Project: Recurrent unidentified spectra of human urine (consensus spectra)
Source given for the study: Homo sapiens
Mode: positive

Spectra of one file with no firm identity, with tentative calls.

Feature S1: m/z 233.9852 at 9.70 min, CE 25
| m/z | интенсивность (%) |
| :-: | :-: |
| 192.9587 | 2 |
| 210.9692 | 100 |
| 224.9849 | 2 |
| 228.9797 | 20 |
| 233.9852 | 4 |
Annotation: Reads as inorganic or metal-containing ion. Estimated probability 0.80.

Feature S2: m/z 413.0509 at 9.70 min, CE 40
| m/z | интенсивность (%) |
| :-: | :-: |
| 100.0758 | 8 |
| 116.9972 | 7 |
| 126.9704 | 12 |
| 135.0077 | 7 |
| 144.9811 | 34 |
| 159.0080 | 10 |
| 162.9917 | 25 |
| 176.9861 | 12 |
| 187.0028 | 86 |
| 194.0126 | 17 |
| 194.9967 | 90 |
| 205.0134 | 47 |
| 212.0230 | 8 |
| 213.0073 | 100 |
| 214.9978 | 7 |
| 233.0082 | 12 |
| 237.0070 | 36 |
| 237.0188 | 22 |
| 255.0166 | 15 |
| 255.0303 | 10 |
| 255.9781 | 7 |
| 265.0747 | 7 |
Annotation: Reads as metal adduct ion. Estimated probability 0.60.

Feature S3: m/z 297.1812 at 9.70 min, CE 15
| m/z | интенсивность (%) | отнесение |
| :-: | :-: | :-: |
| 60.0808 | 2 | C3H10N+ |
| 61.0396 | 1 |  |
| 121.0285 | 1 | C7H5O2+ (C8H20N2O2 lost) |
| 136.0759 | 14 | C8H10NO+ (C7H15NO3 lost) |
| 214.9178 | 1 |  |
| 232.9281 | 1 |  |
| 237.0183 | 3 |  |
| 238.1075 | 7 | C12H16NO4+ (C3H9N lost) |
| 248.0264 | 2 |  |
| 251.1794 | 1 |  |
| 255.0293 | 2 |  |
| 255.9891 | 5 |  |
| 266.0371 | 1 |  |
| 273.9995 | 1 |  |
| 274.8813 | 1 |  |
| 279.2322 | 1 |  |
| 297.1812 | 100 | C15H25N2O4+ precursor |
Annotation: C15H25N2O4+; most likely C15H24N2O4 as [M+H]+. No structure assigned. This scan alone may not settle the call. Estimated probability 0.79.
Ranked candidates for C15H24N2O4 [M+H]+: C[N+](C)(C)CC(CC(=O)[O-])OC(=O)CCCn1cccc1 (in silico), p=0.11; other, p=0.89
